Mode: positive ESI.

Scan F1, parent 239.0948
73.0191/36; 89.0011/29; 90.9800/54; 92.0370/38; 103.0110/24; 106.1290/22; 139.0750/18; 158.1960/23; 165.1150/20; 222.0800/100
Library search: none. No confident formula. Eluted at 57.9 min.

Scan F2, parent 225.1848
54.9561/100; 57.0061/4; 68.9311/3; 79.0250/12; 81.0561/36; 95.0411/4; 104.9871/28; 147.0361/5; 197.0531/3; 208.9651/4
Composition C14H25O2+; not identified further. This scan alone may not settle the call. Some main peaks are unassigned, so the spectrum may be mixed. Eluted at 57.9 min.

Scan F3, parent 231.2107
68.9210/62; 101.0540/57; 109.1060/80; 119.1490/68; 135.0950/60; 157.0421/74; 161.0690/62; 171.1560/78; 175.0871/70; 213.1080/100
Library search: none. No confident formula. Eluted at 57.9 min.

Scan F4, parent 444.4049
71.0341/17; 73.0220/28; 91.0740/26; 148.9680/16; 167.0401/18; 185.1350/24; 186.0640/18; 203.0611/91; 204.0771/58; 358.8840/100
Tentative composition C26H54NO4+. Some main peaks are unassigned, so the spectrum may be mixed. Eluted at 57.9 min.

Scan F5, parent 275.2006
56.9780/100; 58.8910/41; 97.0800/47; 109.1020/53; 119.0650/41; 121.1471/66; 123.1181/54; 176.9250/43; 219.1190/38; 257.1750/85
Tentative composition C18H27O2+. Some main peaks are unassigned, so the spectrum may be mixed. Eluted at 57.9 min.

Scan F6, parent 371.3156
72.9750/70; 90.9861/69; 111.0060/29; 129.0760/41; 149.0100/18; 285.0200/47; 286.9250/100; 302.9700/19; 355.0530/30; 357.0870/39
Tentative composition C22H43O4+. This ion alone may not settle the call. Some main peaks are unassigned, so the spectrum may be mixed. Eluted at 57.9 min.

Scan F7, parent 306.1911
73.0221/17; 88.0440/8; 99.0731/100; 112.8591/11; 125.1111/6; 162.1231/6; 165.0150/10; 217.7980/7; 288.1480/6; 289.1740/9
Tentative composition C14H28NO6+. This scan alone may not settle the call. Some main peaks are unassigned, so the spectrum may be mixed. Eluted at 57.9 min.

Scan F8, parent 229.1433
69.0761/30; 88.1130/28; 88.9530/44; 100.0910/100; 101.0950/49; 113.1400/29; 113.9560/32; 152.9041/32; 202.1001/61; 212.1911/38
Tentative composition C12H21O4+. This ion alone may not settle the call. Some main peaks are unassigned, so the spectrum may be mixed. Eluted at 58.0 min.

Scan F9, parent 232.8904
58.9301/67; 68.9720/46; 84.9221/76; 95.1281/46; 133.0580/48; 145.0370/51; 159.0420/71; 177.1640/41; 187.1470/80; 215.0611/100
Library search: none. No confident formula. Eluted at 57.9 min.

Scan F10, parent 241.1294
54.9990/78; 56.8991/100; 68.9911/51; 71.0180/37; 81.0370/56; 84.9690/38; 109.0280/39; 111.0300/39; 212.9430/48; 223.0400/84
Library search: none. No confident formula. Eluted at 58.0 min.

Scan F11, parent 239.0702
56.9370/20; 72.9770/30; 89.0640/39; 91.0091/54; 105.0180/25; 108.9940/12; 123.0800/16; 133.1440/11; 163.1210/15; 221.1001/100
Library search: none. No confident formula. Eluted at 58.0 min.

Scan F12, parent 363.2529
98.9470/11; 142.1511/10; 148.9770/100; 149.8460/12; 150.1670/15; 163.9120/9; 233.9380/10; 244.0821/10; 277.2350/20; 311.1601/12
Tentative composition C22H35O4+. Some main peaks are unassigned, so the spectrum may be mixed. Eluted at 58.0 min.

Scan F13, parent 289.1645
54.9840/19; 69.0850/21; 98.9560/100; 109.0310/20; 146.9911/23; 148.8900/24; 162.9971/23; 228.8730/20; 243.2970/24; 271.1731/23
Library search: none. No confident formula. Eluted at 58.0 min.

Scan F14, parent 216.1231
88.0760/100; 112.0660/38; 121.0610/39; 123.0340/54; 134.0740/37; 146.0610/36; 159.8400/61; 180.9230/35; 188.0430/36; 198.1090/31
Likely formula C10H17NO4 ([M+H]+, ion C10H18NO4+). Eluted at 57.9 min.

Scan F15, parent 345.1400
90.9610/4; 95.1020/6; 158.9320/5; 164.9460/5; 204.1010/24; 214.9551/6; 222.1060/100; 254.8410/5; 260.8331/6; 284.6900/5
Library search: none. Candidate ion formulas, none certain: C16H26ClN2O2S+ (score 0.08, explains 35%). Eluted at 58.0 min.

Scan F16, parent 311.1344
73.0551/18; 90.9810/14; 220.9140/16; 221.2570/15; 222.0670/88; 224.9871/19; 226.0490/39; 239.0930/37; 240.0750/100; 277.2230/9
Likely siloxane background ion. This scan alone may not settle the call. (p = 0.93). Eluted at 58.0 min.

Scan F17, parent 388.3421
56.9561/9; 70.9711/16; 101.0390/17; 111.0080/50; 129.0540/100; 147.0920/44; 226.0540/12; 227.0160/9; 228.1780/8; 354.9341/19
Tentative composition C22H46NO4+. Eluted at 58.0 min.

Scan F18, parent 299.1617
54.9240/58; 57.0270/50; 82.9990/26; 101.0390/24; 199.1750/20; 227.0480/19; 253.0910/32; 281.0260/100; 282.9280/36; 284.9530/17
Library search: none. No confident formula. Eluted at 57.9 min.

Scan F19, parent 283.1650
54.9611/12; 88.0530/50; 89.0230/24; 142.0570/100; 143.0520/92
Tentative composition C14H23N2O4+. This scan alone may not settle the call. Some main peaks are unassigned, so the spectrum may be mixed. Eluted at 58.0 min.

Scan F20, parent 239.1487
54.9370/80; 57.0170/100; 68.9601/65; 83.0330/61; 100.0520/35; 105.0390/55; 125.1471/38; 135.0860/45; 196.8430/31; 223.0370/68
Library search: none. No confident formula. Eluted at 58.0 min.

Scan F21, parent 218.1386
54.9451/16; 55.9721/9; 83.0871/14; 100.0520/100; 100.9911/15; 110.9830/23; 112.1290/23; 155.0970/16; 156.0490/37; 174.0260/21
Tentative composition C10H20NO4+. Some main peaks are unassigned, so the spectrum may be mixed. Eluted at 58.0 min.

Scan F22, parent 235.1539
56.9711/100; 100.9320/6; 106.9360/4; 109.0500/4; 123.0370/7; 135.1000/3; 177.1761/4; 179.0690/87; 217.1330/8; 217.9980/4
Composition C11H23O5+; not identified further. This scan alone may not settle the call. Eluted at 58.0 min.

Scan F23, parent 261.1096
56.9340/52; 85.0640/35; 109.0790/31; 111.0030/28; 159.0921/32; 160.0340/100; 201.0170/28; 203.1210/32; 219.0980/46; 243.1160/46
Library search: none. No confident formula. Neutral losses: C2H2O to 219.0980. Eluted at 58.0 min.

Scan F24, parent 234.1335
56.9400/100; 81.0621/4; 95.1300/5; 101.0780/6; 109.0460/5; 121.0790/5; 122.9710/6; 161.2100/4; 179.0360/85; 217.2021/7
Tentative composition C10H20NO5+. Some main peaks are unassigned, so the spectrum may be mixed. Eluted at 58.0 min.

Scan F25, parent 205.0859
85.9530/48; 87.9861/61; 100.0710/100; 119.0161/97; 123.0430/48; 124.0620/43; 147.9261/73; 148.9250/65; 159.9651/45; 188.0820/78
Tentative composition C12H13O3+. Some main peaks are unassigned, so the spectrum may be mixed. Eluted at 58.0 min.

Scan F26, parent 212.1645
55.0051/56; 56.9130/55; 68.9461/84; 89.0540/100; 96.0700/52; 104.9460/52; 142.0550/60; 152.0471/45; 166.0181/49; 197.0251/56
Tentative composition C12H22NO2+. Eluted at 57.9 min.

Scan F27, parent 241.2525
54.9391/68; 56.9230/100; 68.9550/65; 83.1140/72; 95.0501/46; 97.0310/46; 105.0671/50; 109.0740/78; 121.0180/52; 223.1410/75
Tentative composition C16H33O+. Some main peaks are unassigned, so the spectrum may be mixed. Eluted at 57.9 min.

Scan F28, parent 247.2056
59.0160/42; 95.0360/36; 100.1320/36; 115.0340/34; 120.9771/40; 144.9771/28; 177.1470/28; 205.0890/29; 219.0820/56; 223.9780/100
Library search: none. No confident formula. Eluted at 57.9 min.

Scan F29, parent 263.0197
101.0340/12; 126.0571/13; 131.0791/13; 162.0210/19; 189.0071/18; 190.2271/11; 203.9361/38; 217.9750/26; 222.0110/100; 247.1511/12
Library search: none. No confident formula. Eluted at 58.0 min.

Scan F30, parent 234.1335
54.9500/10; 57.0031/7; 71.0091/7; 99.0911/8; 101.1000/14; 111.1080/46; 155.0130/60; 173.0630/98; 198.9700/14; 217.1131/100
Tentative composition C10H20NO5+. Some main peaks are unassigned, so the spectrum may be mixed. Eluted at 58.0 min.

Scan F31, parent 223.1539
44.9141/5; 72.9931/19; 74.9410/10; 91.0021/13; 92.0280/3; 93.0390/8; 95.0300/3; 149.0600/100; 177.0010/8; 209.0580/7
Tentative composition C10H23O5+. Some main peaks are unassigned, so the spectrum may be mixed. Eluted at 58.0 min.

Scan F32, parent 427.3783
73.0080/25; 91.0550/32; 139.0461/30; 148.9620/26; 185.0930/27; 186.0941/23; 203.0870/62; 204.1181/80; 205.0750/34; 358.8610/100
Composition C26H51O4+; not identified further. This scan alone may not settle the call. Some main peaks are unassigned, so the spectrum may be mixed. Eluted at 57.9 min.

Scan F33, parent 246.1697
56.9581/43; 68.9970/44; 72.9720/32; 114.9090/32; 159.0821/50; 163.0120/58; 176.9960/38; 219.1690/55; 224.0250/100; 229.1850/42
Tentative composition C12H24NO4+. Some main peaks are unassigned, so the spectrum may be mixed. Eluted at 57.9 min.

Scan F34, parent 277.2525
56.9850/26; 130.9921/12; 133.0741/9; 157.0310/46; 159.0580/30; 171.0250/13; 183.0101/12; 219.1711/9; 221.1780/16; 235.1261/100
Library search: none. No confident formula. Eluted at 57.9 min.

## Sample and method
Source: Homo sapiens
Acquired on: Orbitrap Eclipse
Preparation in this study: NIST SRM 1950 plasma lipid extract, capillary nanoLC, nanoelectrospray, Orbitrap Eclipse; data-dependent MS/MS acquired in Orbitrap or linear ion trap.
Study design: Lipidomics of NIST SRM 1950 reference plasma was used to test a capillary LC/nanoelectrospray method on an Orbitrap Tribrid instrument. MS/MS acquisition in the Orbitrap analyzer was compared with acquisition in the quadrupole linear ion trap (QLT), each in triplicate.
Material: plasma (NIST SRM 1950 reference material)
Method: MS/MS in quadrupole linear ion trap
Dataset: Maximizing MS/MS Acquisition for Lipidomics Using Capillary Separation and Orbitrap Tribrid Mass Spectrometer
